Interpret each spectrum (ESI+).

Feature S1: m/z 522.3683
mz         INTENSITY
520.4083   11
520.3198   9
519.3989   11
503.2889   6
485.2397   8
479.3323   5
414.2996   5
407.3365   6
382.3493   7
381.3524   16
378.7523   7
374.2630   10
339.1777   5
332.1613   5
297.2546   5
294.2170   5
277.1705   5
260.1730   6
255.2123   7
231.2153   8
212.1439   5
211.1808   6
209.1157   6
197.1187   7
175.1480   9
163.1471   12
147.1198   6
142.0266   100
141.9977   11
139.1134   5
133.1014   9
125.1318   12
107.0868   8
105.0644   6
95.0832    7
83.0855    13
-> By mass alone: 133.1014 C10H13+, 125.1318 C9H17+, 83.0855 C6H11+. Retention time: 9.2 min.

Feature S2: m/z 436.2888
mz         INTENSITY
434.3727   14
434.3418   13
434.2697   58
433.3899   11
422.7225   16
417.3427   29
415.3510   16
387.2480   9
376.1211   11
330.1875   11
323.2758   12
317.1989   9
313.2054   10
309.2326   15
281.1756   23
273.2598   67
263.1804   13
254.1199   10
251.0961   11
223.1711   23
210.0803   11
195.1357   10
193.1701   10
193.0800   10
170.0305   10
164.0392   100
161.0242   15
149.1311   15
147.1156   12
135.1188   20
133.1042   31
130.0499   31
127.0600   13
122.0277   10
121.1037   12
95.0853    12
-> Likely formula C25H41NO3S ([M+H]+, ion C25H42NO3S+). Retention time: 9.5 min.

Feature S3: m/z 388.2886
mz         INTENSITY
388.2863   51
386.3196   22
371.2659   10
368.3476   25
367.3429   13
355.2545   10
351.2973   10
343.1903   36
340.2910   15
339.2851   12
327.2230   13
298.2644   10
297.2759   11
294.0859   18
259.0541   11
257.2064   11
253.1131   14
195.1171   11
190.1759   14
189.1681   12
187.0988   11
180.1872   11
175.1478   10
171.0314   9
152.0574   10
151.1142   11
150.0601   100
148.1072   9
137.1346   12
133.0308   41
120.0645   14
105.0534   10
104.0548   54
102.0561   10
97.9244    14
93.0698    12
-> The ion is C21H42NO3S+. Much of the strong signal is not assigned to this ion. Retention time: 9.8 min.

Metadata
Organism or sample type: Mus musculus
Acquired on: maXis
Preparation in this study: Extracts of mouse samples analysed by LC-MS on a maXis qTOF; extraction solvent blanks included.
Model: STAM
Genotype: Cd8a knockout
Study: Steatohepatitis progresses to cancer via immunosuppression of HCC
